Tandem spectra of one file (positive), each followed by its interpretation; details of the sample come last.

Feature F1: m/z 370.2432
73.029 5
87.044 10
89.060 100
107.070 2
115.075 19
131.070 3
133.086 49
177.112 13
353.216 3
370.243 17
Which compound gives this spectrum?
Ion C16H36NO8+, likely [M+NH4]+ of C16H32O8; structure open. Confidence 0.89. RT 2.7 min.
Chance of each structure: 1,4,7,10,13,16,19,22-octaoxacyclotetracosane, C1COCCOCCOCCOCCOCCOCCOCCO1 as [M+NH4]+: 0.35; NCCOCCOCCOCCOCCOCCOCCOCCO as [M+H]+: 0.04; something else: 0.61
Peak formulas, by exact mass: 370.243 C16H36NO8+ (precursor); 177.112 C8H17O4+; 115.075 C6H11O2+; 89.060 C4H9O2+; 87.044 C4H7O2+; 73.029 C3H5O2+

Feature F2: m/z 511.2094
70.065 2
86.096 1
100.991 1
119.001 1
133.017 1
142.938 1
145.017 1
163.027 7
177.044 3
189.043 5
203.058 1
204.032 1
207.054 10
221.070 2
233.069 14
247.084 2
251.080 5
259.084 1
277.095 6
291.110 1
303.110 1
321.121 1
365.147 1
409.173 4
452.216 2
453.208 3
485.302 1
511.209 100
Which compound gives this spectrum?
By mass alone: 86.096 C5H12N+, 70.065 C4H8N+. Formula: undetermined. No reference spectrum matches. RT 2.7 min.

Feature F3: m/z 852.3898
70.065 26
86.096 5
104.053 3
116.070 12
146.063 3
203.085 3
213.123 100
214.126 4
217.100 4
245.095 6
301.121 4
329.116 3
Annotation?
By mass alone: 116.070 C5H10NO2+, 86.096 C5H12N+, 70.065 C4H8N+. Often a marker: 70.065 (proline immonium); isomers are possible. Formula: undetermined. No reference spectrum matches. RT 2.8 min.

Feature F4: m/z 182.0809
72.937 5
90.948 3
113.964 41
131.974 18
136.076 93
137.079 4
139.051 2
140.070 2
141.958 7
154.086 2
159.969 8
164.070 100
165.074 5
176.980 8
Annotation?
Ion C9H12NO3+, likely [M+H]+ of C9H11NO3; structure open. Confidence 0.89. RT 2.8 min.
Peak formulas, by exact mass: 164.070 C9H10NO2+ (loss of H2O); 136.076 C8H10NO+ (loss of CH2O2)

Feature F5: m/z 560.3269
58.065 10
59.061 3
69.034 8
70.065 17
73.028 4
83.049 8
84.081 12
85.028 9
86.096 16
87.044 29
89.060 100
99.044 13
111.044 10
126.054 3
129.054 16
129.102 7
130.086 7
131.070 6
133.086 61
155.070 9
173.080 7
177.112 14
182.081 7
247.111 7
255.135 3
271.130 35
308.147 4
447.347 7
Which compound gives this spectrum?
Ion C24H50NO13+, likely [M+NH4]+ of C24H46O13; structure open. Confidence 0.86. RT 2.8 min.
Peak formulas, by exact mass: 247.111 C18H15O+; 182.081 C9H12NO3+; 177.112 C8H17O4+; 173.080 C8H13O4+; 155.070 C8H11O3+; 131.070 C6H11O3+; 129.054 C6H9O3+; 111.044 C6H7O2+; 99.044 C5H7O2+; 89.060 C4H9O2+; 87.044 C4H7O2+; 85.028 C4H5O2+; 83.049 C5H7O+; 69.034 C4H5O+

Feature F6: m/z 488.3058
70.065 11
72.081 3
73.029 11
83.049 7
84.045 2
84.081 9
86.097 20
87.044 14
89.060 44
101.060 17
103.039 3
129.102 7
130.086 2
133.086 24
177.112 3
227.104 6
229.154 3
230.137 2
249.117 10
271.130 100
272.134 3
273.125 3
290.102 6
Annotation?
The ion is C21H46NO11+. A better scan would help confirm this. Confidence 0.96. RT 2.8 min.
Peak formulas, by exact mass: 101.060 C5H9O2+; 89.060 C4H9O2+; 87.044 C4H7O2+; 83.049 C5H7O+; 73.029 C3H5O2+

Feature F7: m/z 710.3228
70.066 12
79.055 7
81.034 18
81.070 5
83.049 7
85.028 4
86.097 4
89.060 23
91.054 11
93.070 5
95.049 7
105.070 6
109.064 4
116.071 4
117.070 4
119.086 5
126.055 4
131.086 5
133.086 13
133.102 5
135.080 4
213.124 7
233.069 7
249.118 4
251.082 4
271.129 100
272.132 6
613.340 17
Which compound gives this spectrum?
By mass alone: 131.086 C10H11+, 105.070 C8H9+, 95.049 C6H7O+, 91.054 C7H7+, 89.060 C4H9O2+, 83.049 C5H7O+, 81.034 C5H5O+, 79.055 C6H7+, 70.066 C4H8N+. Often a marker: 89.060 (polyethylene glycol unit); isomers are possible. Formula: undetermined. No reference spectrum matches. RT 2.8 min.

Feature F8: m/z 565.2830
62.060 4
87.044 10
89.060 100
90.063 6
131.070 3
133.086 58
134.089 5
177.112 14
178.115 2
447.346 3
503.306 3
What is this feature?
Ion C24H46NaO13+, likely [M+Na]+ of C24H46O13; structure open. Another ion of the same compound would help confirm this. Confidence 0.81. RT 2.8 min.
Peak formulas, by exact mass: 177.112 C8H17O4+; 89.060 C4H9O2+; 87.044 C4H7O2+

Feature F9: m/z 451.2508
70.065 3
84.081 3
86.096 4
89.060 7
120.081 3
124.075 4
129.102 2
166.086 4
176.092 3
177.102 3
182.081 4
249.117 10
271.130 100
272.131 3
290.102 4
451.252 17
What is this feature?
The ion is C19H40NaO10+. Another ion of the same compound would help confirm this. Much of the strong signal is not assigned to this ion. RT 2.8 min.

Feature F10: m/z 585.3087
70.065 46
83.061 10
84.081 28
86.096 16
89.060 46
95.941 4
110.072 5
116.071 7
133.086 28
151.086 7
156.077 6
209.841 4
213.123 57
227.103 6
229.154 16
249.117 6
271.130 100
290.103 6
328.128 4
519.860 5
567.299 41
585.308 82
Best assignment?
Neutral losses: H2O to 567.299. By mass alone: 116.071 C5H10NO2+, 89.060 C4H9O2+, 86.096 C5H12N+, 84.081 C5H10N+, 83.061 C4H7N2+, 70.065 C4H8N+. Often a marker: 89.060 (polyethylene glycol unit), 86.096 (leucine or isoleucine immonium), 84.081 (lysine or pipecolate immonium); isomers are possible. Formula: undetermined. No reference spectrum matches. RT 2.8 min.

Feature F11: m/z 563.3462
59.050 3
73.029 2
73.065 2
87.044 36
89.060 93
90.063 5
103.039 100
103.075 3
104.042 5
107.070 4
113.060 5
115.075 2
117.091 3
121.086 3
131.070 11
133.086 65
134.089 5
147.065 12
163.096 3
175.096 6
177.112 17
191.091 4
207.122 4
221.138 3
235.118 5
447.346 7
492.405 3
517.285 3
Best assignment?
Tentative composition C24H52NO13+. What was isolated is the M+1 isotope of that ion. Confidence 0.63. RT 2.9 min.

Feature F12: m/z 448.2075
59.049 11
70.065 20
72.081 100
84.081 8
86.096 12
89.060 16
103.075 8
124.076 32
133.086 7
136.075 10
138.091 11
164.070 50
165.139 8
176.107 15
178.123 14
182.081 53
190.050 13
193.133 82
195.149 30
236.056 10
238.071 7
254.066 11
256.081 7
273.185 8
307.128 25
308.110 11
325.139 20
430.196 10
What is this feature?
Ion C22H30N3O7+, likely [M+H]+ of C22H29N3O7; structure open. Confidence 0.73. RT 2.9 min.
Peak formulas, by exact mass: 430.196 C22H28N3O6+ (loss of H2O); 325.139 C15H21N2O6+; 307.128 C15H19N2O5+; 273.185 C18H25O2+; 256.081 C11H14NO6+; 254.066 C11H12NO6+; 238.071 C11H12NO5+; 236.056 C11H10NO5+; 195.149 C11H19N2O+; 193.133 C11H17N2O+; 190.050 C10H8NO3+; 182.081 C9H12NO3+; 178.123 C11H16NO+; 176.107 C11H14NO+; 165.139 C10H17N2+; 164.070 C9H10NO2+; 138.091 C8H12NO+; 136.075 C8H10NO+; 124.076 C7H10NO+; 103.075 C5H11O2+; 89.060 C4H9O2+; 86.096 C5H12N+; 84.081 C5H10N+; 72.081 C4H10N+; 70.065 C4H8N+; 59.049 C3H7O+

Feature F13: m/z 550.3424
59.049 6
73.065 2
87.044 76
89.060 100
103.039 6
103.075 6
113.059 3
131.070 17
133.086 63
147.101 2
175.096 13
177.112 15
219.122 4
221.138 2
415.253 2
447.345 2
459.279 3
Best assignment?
Ion C23H52NO13+, likely [M+NH4]+ of C23H48O13; structure open. Confidence 0.88. RT 2.9 min.
Peak formulas, by exact mass: 177.112 C8H17O4+; 175.096 C8H15O4+; 131.070 C6H11O3+; 103.075 C5H11O2+; 103.039 C4H7O3+; 89.060 C4H9O2+; 87.044 C4H7O2+; 59.049 C3H7O+

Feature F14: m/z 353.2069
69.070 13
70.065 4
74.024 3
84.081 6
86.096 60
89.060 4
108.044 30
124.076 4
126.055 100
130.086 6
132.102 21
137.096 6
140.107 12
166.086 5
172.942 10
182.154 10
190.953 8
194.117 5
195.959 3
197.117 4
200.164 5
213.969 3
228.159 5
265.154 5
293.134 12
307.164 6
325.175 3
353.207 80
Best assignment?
Tentative composition C18H29N2O5+. This spectrum alone may not be enough to confirm it. Confidence 0.56. RT 2.9 min.
Peak formulas, by exact mass: 353.207 C18H29N2O5+ (precursor); 307.164 C16H23N2O4+ (loss of C2H6O); 265.154 C14H21N2O3+ (loss of C4H8O2); 228.159 C12H22NO3+; 200.164 C11H22NO2+; 197.117 C11H17O3+; 194.117 C11H16NO2+; 182.154 C11H20NO+; 166.086 C9H12NO2+; 140.107 C8H14NO+; 137.096 C9H13O+; 132.102 C6H14NO2+; 130.086 C6H12NO2+; 126.055 C6H8NO2+; 108.044 C6H6NO+; 86.096 C5H12N+; 84.081 C5H10N+; 70.065 C4H8N+; 69.070 C5H9+

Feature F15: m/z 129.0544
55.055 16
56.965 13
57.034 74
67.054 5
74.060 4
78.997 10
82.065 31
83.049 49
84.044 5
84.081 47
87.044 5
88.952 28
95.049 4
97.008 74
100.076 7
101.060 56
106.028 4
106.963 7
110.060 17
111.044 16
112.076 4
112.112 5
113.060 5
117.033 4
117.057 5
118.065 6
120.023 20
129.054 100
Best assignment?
Neutral losses: H2O to 111.044, CO to 101.060, CH2O2 to 83.049, C2H2O3 to 55.055. By mass alone: 113.060 C6H9O2+, 111.044 C6H7O2+, 101.060 C5H9O2+, 95.049 C6H7O+, 87.044 C4H7O2+, 84.044 C4H6NO+, 83.049 C5H7O+, 67.054 C5H7+, 57.034 C3H5O+, 55.055 C4H7+. Formula: undetermined. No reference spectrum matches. RT 2.9 min.

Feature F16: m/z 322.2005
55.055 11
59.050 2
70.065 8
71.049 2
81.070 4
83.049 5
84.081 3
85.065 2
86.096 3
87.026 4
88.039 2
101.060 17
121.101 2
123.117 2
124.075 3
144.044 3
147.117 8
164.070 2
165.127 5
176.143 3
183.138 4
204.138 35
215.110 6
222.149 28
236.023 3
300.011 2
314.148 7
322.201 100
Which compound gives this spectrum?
Ion C18H28NO4+, likely [M+H]+ of C18H27NO4; structure open. Confidence 0.78. RT 2.9 min.
Peak formulas, by exact mass: 322.201 C18H28NO4+ (precursor); 222.149 C13H20NO2+; 204.138 C13H18NO+; 183.138 C11H19O2+; 176.143 C12H18N+; 165.127 C11H17O+; 164.070 C9H10NO2+; 147.117 C11H15+; 144.044 C9H6NO+; 124.075 C7H10NO+; 123.117 C9H15+; 121.101 C9H13+; 101.060 C5H9O2+; 88.039 C3H6NO2+; 86.096 C5H12N+; 85.065 C5H9O+; 84.081 C5H10N+; 83.049 C5H7O+; 81.070 C6H9+; 71.049 C4H7O+; 70.065 C4H8N+; 59.050 C3H7O+; 55.055 C4H7+

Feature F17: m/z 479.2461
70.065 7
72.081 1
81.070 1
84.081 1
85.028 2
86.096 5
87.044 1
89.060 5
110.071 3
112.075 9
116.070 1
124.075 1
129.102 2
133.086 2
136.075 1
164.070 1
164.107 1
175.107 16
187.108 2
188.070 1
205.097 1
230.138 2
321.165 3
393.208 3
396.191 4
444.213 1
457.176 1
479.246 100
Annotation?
By mass alone: 116.070 C5H10NO2+, 112.075 C6H10NO+, 89.060 C4H9O2+, 87.044 C4H7O2+, 86.096 C5H12N+, 85.028 C4H5O2+, 84.081 C5H10N+, 72.081 C4H10N+, 70.065 C4H8N+. Often a marker: 89.060 (polyethylene glycol unit), 86.096 (leucine or isoleucine immonium), 70.065 (proline immonium); isomers are possible. Formula: undetermined. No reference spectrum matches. RT 2.9 min.

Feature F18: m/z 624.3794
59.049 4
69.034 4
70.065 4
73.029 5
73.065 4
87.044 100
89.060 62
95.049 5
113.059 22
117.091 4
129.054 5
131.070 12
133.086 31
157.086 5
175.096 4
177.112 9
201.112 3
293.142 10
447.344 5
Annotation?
By mass alone: 157.086 C8H13O3+, 131.070 C6H11O3+, 129.054 C6H9O3+, 113.059 C6H9O2+, 95.049 C6H7O+, 89.060 C4H9O2+, 87.044 C4H7O2+, 73.029 C3H5O2+. Often a marker: 89.060 (polyethylene glycol unit); isomers are possible. Formula: undetermined. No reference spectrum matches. RT 2.9 min.

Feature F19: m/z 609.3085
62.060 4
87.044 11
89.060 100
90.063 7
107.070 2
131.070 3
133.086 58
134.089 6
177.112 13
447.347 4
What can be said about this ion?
Ion C26H50NaO14+, likely [M+Na]+ of C26H50O14; structure open. Another ion of the same compound would help confirm this. Confidence 0.78. RT 2.9 min.
Peak formulas, by exact mass: 177.112 C8H17O4+; 89.060 C4H9O2+; 87.044 C4H7O2+

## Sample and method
Species: Homo sapiens
Instrument: Q Exactive
Study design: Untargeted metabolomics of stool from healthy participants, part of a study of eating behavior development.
Extract: ethanol-water (9:1)
Material: stool
Method: C18 RP-UHPLC, Q Exactive, positive mode
Clinical group: healthy
Data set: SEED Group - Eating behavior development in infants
Tags: Metabolomics
